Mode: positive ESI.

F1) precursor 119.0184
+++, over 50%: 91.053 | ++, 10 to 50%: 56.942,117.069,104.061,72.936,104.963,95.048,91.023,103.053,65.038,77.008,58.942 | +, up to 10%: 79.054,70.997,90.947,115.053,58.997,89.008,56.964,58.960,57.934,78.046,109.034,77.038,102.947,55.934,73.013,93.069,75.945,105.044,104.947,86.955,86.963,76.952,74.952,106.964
Reads as inorganic or metal-containing ion. A better scan would help confirm this. Estimated probability 0.78. Eluted at 15.8 min.

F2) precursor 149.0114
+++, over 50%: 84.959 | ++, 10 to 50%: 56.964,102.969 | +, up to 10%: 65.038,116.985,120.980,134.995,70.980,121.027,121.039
Likely calcium adduct ion: CaC3H9O4+. A better scan would help confirm this. Estimated probability 0.94. Eluted at 15.8 min.

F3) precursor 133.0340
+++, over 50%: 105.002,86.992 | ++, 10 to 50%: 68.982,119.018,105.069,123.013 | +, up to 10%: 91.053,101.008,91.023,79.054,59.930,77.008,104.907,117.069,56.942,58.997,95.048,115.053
Likely magnesium adduct ion: MgC3H9O4+. Estimated probability 0.97. Eluted at 15.8 min.

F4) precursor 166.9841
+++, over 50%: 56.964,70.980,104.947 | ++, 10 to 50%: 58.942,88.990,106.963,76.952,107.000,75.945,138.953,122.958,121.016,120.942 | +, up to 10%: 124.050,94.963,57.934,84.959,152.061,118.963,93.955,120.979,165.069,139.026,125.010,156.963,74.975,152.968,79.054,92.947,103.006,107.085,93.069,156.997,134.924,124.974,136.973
Reads as inorganic or metal-containing ion. Estimated probability 0.80. Eluted at 15.8 min.

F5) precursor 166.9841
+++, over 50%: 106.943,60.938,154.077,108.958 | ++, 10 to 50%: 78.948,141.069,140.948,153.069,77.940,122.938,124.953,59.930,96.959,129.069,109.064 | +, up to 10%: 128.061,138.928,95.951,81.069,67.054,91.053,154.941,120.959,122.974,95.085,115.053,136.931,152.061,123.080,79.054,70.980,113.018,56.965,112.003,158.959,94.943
Reads as inorganic or metal-containing ion. Estimated probability 0.80. Eluted at 15.8 min.

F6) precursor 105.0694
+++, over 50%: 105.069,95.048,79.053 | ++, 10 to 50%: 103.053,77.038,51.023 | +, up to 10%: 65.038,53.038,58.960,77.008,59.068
Composition C8H9+; not identified further. Eluted at 15.8 min.

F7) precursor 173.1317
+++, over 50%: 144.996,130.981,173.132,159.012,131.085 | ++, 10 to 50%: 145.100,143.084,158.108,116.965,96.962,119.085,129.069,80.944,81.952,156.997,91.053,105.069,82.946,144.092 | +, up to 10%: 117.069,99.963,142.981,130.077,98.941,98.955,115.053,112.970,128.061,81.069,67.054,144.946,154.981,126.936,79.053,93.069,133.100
Best ion formula, uncertain: C13H17+. This spectrum alone may not be enough to confirm it. Much of the strong signal is not assigned to this ion. Eluted at 15.8 min.

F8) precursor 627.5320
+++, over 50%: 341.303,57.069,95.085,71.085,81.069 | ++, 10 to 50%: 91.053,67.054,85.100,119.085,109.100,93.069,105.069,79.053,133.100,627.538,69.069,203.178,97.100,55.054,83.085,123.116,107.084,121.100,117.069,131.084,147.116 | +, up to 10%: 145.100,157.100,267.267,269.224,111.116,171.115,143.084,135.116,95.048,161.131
Best ion formula, uncertain: C41H71O4+. Estimated probability 0.51. Eluted at 15.8 min.
Fragment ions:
55.054: C4H7+
57.069: C4H9+
67.054: C5H7+
69.069: C5H9+
71.085: C5H11+
79.053: C6H7+
81.069: C6H9+
83.085: C6H11+
85.100: C6H13+
91.053: C7H7+
93.069: C7H9+
95.048: C6H7O+
95.085: C7H11+
97.100: C7H13+
105.069: C8H9+
107.084: C8H11+
109.100: C8H13+
111.116: C8H15+
117.069: C9H9+
119.085: C9H11+
121.100: C9H13+
123.116: C9H15+
131.084: C10H11+
133.100: C10H13+
135.116: C10H15+
143.084: C11H11+
145.100: C11H13+
147.116: C11H15+
157.100: C12H13+
161.131: C12H17+
171.115: C13H15+
203.178: C15H23+
267.267: C18H35O+
269.224: C20H29+
341.303: C21H41O3+

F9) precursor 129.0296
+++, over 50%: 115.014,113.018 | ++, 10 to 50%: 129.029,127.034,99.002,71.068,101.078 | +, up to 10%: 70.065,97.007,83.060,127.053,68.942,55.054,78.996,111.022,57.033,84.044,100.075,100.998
Likely magnesium adduct ion: MgC6H5N2+. Estimated probability 0.91. Eluted at 15.8 min.

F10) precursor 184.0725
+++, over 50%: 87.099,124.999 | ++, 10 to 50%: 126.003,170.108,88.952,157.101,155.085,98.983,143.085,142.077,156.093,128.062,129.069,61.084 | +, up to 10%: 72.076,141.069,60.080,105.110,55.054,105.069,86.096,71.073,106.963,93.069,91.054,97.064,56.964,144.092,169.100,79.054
Composition C5H15NO4P+; not identified further. Possibly formed in the source. Much of the strong signal is not assigned to this ion. Eluted at 15.8 min.

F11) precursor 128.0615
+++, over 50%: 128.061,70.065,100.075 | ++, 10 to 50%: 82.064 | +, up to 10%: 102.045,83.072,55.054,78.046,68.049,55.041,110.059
Unassigned. Eluted at 15.8 min.

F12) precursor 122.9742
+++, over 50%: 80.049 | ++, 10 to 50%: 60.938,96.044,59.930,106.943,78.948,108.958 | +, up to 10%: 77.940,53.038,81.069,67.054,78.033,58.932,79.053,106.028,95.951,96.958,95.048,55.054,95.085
Unknown. Eluted at 15.8 min.

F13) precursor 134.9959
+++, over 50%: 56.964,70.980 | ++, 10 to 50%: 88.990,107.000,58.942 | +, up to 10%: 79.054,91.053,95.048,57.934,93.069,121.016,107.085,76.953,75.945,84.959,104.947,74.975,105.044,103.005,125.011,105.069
Likely calcium adduct ion: CaC2H7O4+. Estimated probability 0.93. Eluted at 15.9 min.

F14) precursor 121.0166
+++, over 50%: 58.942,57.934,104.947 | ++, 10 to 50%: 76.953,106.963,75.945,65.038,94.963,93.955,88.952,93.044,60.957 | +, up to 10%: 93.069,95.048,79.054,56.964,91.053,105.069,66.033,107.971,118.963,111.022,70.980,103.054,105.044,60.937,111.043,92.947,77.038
Reads as inorganic or metal-containing ion. Estimated probability 0.80. Eluted at 15.9 min.

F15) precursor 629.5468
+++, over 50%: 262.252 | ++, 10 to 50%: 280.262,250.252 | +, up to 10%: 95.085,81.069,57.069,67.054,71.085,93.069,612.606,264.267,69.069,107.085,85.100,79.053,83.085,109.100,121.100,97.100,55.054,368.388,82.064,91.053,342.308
Best ion formula, uncertain: C41H73O4+. A better scan would help confirm this. Much of the strong signal is not assigned to this ion. Eluted at 15.9 min.

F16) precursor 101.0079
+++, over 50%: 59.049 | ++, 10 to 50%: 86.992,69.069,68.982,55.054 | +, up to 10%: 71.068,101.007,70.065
Likely magnesium adduct ion: MgC2H5O3+. A better scan would help confirm this. Estimated probability 0.95. Eluted at 15.9 min.

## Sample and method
Species: Homo sapiens
MS platform: Orbitrap Fusion Lumos
Study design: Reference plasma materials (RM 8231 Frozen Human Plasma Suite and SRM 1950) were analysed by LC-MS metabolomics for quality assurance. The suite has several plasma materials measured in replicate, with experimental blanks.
Group: suite 1 material A
Method: C18 HSS T3, positive mode
Extract: cold ethanol protein precipitation
Material: plasma (NIST RM 8231 suite)
Data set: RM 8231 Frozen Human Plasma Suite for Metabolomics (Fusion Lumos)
